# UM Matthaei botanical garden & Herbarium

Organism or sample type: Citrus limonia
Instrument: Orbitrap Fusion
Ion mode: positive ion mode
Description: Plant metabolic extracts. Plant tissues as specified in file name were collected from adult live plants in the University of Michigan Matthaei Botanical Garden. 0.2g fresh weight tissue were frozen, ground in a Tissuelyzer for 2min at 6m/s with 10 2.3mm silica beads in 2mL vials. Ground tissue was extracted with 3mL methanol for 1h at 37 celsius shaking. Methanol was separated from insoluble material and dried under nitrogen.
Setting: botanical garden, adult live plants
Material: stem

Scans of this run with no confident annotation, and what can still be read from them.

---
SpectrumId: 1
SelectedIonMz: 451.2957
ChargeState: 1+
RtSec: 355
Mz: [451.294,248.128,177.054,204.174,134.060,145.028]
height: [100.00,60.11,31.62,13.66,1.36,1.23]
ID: Best ion formula, uncertain: C28H39N2O3+. Confidence 0.65.
Annotated peaks: 451.294 = precursor | 248.128 = C14H18NO3+ | 204.174 = C14H22N+ | 177.054 = C10H9O3+

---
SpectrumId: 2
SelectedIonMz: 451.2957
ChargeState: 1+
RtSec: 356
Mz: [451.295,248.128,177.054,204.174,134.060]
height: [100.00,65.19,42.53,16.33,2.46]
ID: Best ion formula, uncertain: C28H39N2O3+. Confidence 0.65.
Annotated peaks: 451.295 = precursor | 248.128 = C14H18NO3+ | 204.174 = C14H22N+ | 177.054 = C10H9O3+

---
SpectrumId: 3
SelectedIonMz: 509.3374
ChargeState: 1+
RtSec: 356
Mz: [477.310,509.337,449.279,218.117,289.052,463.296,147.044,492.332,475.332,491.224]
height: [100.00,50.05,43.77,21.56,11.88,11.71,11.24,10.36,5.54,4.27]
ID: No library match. Ranked ion formulas (unconfirmed): C31H45N2O4+, score 0.59. The first would be C31H44N2O4 as [M+H]+. Under C31H45N2O4+: assigned ions: 477.310 C30H41N2O3+, 463.296 C29H39N2O3+, 449.279 C28H37N2O3+, 218.117 C13H16NO2+, 147.044 C9H7O2+. Neutral losses: C2H6O to 463.296.

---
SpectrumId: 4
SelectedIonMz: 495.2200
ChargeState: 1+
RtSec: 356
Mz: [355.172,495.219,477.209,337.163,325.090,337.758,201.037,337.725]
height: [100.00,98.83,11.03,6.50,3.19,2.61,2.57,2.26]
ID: C23H36NaO10+; most likely C23H36O10 as [M+Na]+. No structure assigned. Confidence 0.72.
Annotated peaks: 495.219 = precursor | 477.209 = C23H34NaO9+ (H2O lost) | 355.172 = C16H28NaO7+ | 337.163 = C16H26NaO6+

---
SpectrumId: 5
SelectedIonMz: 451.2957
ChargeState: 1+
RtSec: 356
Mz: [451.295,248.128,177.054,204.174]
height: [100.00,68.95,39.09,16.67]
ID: Best ion formula, uncertain: C28H39N2O3+. Confidence 0.65.
Annotated peaks: 451.295 = precursor | 248.128 = C14H18NO3+ | 204.174 = C14H22N+ | 177.054 = C10H9O3+

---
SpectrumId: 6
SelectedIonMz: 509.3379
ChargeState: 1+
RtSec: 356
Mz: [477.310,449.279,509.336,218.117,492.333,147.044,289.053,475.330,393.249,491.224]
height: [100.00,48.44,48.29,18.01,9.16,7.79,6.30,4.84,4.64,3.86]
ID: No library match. Ranked ion formulas (unconfirmed): C31H45N2O4+, score 0.08.

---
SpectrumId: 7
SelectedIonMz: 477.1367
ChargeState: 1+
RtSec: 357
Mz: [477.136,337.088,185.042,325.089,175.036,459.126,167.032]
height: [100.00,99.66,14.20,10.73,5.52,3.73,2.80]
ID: C21H26NaO11+; most likely C21H26O11 as [M+Na]+. No structure assigned.

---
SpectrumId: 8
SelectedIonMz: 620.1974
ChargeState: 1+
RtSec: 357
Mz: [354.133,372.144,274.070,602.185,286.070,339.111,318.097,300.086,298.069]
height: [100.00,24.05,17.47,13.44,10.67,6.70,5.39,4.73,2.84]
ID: Best ion formula, uncertain: C29H34NO14+. Confidence 0.66.
Annotated peaks: 602.185 = C29H32NO13+ (H2O lost) | 372.144 = C20H22NO6+ | 354.133 = C20H20NO5+ | 318.097 = C16H16NO6+ | 300.086 = C16H14NO5+ | 286.070 = C15H12NO5+ | 274.070 = C14H12NO5+

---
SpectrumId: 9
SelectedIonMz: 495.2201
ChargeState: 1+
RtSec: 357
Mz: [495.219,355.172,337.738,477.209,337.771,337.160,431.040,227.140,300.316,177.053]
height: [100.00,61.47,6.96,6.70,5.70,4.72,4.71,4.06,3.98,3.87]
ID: Best ion formula, uncertain: C23H36NaO10+. Confidence 0.51.
Annotated peaks: 495.219 = precursor | 477.209 = C23H34NaO9+ (H2O lost) | 355.172 = C16H28NaO7+ | 227.140 = C14H20NaO+ | 177.053 = C8H10NaO3+

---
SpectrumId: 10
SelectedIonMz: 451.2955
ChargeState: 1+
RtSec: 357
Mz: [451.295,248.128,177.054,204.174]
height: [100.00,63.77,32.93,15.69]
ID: Best ion formula, uncertain: C28H39N2O3+. Confidence 0.65.
Annotated peaks: 451.295 = precursor | 248.128 = C14H18NO3+ | 204.174 = C14H22N+ | 177.054 = C10H9O3+

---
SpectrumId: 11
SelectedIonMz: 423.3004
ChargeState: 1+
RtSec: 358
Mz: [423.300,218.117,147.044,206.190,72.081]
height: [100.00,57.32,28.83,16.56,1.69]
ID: Best ion formula, uncertain: C27H39N2O2+. Confidence 0.58.
Annotated peaks: 423.300 = precursor | 218.117 = C13H16NO2+ | 206.190 = C14H24N+ | 147.044 = C9H7O2+

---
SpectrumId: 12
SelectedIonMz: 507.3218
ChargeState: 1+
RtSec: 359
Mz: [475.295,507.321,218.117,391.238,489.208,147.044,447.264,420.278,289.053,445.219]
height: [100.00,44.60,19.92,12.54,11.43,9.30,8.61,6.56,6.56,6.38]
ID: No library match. Ranked ion formulas (unconfirmed): C31H43N2O4+, score 0.17.

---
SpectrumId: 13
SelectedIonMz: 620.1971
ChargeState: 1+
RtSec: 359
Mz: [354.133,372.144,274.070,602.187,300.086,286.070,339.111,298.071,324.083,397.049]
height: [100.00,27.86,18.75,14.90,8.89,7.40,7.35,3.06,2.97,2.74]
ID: Best ion formula, uncertain: C29H34NO14+.

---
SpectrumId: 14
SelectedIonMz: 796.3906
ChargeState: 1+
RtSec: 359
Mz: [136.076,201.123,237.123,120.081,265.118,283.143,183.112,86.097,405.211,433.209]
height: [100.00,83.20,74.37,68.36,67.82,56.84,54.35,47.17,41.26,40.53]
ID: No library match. No confident formula. Low-mass fragments fit 136.076 C8H10NO+, 120.081 C8H10N+, 86.097 C5H12N+.

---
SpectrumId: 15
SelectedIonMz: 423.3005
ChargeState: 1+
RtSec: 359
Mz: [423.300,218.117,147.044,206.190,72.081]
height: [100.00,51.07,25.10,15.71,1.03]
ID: Best ion formula, uncertain: C27H39N2O2+. Confidence 0.58.
Annotated peaks: 423.300 = precursor | 218.117 = C13H16NO2+ | 206.190 = C14H24N+ | 147.044 = C9H7O2+

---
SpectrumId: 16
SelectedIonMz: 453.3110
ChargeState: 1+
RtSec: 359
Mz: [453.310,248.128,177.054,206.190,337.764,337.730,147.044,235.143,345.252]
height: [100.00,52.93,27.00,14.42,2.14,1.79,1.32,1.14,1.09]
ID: Best ion formula, uncertain: C28H41N2O3+. This ion alone may not settle the call. Confidence 0.69.
Annotated peaks: 453.310 = precursor | 248.128 = C14H18NO3+ | 206.190 = C14H24N+ | 177.054 = C10H9O3+

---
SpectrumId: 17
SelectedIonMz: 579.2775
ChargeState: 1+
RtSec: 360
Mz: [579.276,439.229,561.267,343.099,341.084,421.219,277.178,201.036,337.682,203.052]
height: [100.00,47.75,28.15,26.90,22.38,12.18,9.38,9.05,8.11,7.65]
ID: C28H44NaO11+; most likely C28H44O11 as [M+Na]+. No structure assigned. Confidence 0.80.
Annotated peaks: 579.276 = precursor | 561.267 = C28H42NaO10+ (H2O lost) | 439.229 = C21H36NaO8+ | 421.219 = C21H34NaO7+ | 341.084 = C13H18NaO9+ | 277.178 = C15H26NaO3+ | 203.052 = C6H12NaO6+ | 201.036 = C6H10NaO6+

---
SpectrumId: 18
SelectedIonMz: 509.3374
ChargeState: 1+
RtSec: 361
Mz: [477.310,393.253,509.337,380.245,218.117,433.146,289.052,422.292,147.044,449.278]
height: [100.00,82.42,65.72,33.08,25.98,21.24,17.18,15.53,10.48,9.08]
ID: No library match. Ranked ion formulas (unconfirmed): C31H45N2O4+, score 0.55. The first would be C31H44N2O4 as [M+H]+. Under C31H45N2O4+: assigned ions: 477.310 C30H41N2O3+, 393.253 C25H33N2O2+, 218.117 C13H16NO2+, 147.044 C9H7O2+.

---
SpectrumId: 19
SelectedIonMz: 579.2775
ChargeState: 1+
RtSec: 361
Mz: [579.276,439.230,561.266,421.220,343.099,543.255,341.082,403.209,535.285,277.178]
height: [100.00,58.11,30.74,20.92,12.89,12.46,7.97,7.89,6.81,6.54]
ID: C28H44NaO11+; most likely C28H44O11 as [M+Na]+. No structure assigned. Confidence 0.80.
Annotated peaks: 579.276 = precursor | 561.266 = C28H42NaO10+ (H2O lost) | 439.230 = C21H36NaO8+ | 421.220 = C21H34NaO7+ | 403.209 = C21H32NaO6+ | 277.178 = C15H26NaO3+

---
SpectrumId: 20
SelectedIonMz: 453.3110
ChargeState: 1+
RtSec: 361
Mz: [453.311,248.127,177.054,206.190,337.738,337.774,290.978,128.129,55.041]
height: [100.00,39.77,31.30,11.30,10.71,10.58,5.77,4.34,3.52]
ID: Best ion formula, uncertain: C28H41N2O3+. This ion alone may not settle the call. Confidence 0.71.
Annotated peaks: 453.311 = precursor | 248.127 = C14H18NO3+ | 206.190 = C14H24N+ | 177.054 = C10H9O3+

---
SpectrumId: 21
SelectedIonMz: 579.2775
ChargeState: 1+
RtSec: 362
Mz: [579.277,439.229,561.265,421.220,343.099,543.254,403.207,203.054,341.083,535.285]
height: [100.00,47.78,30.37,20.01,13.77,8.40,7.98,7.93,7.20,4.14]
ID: C28H44NaO11+; most likely C28H44O11 as [M+Na]+. No structure assigned. A better scan would help confirm this. Confidence 0.90.
Annotated peaks: 579.277 = precursor | 439.229 = C21H36NaO8+ | 421.220 = C21H34NaO7+ | 343.099 = C13H20NaO9+ | 203.054 = C6H12NaO6+

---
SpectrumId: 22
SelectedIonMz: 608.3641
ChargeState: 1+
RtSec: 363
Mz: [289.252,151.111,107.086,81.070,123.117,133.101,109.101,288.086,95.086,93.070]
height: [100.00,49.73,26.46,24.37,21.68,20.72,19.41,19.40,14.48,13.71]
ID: C29H54NO12+; most likely C29H50O12 as [M+NH4]+. No structure assigned. This ion alone may not settle the call. Confidence 0.75.
Annotated peaks: 288.086 = C15H14NO5+ | 151.111 = C10H15O+ | 133.101 = C10H13+ | 123.117 = C9H15+ | 109.101 = C8H13+ | 107.086 = C8H11+ | 95.086 = C7H11+ | 93.070 = C7H9+ | 81.070 = C6H9+

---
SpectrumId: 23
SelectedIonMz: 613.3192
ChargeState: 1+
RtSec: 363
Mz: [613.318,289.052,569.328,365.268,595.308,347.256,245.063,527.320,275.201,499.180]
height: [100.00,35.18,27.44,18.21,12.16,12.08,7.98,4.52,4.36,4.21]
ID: C29H50NaO12+; most likely C29H50O12 as [M+Na]+. No structure assigned. Confidence 0.79.
Annotated peaks: 613.318 = precursor | 595.308 = C29H48NaO11+ (H2O lost) | 527.320 = C26H48NaO9+ (C3H2O3 lost) | 499.180 = C21H32NaO12+ | 365.268 = C20H38NaO4+ | 347.256 = C20H36NaO3+ | 275.201 = C18H27O2+ | 245.063 = C8H14NaO7+

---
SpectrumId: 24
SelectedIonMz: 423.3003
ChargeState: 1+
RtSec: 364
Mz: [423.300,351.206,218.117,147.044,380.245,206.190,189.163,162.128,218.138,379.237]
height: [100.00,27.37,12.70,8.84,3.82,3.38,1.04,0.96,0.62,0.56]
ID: Best ion formula, uncertain: C27H39N2O2+. Confidence 0.58.
Annotated peaks: 423.300 = precursor | 380.245 = C24H32N2O2+• | 218.117 = C13H16NO2+ | 206.190 = C14H24N+ | 147.044 = C9H7O2+

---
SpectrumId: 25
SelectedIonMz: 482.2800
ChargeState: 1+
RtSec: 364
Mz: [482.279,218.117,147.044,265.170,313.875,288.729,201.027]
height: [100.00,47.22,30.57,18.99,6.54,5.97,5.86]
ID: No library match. Ranked ion formulas (unconfirmed): C31H36N3O2+, score 0.32.

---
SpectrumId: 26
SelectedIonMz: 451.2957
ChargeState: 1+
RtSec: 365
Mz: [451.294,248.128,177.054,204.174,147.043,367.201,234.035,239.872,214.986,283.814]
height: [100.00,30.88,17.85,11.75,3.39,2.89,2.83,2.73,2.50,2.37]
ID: Best ion formula, uncertain: C28H39N2O3+. Confidence 0.65.
Annotated peaks: 451.294 = precursor | 367.201 = C22H27N2O3+ (C6H12 lost) | 248.128 = C14H18NO3+ | 204.174 = C14H22N+ | 177.054 = C10H9O3+ | 147.043 = C9H7O2+

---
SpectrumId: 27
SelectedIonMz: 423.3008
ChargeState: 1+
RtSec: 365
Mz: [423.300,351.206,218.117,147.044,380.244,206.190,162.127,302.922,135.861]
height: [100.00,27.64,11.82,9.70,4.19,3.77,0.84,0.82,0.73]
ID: Best ion formula, uncertain: C27H39N2O2+.

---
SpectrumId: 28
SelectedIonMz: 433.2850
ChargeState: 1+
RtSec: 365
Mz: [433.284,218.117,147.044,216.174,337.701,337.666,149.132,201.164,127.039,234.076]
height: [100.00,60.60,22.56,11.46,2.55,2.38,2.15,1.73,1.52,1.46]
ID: Best ion formula, uncertain: C28H37N2O2+. Confidence 0.53.
Annotated peaks: 433.284 = precursor | 218.117 = C13H16NO2+ | 216.174 = C15H22N+ | 147.044 = C9H7O2+

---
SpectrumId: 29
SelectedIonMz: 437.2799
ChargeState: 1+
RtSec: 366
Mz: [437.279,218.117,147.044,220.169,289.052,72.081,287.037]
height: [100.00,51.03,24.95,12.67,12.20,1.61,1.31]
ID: Best ion formula, uncertain: C27H37N2O3+. Confidence 0.73.
Annotated peaks: 437.279 = precursor | 218.117 = C13H16NO2+ | 147.044 = C9H7O2+

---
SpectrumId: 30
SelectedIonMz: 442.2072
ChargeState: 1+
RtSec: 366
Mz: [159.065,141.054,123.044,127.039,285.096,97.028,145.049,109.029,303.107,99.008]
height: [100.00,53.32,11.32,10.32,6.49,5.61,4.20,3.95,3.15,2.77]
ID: C21H32NO9+; most likely C21H28O9 as [M+NH4]+. No structure assigned. Confidence 0.87.
Annotated peaks: 285.096 = C13H17O7+ | 159.065 = C7H11O4+ | 145.049 = C6H9O4+ | 141.054 = C7H9O3+ | 127.039 = C6H7O3+ | 123.044 = C7H7O2+ | 97.028 = C5H5O2+
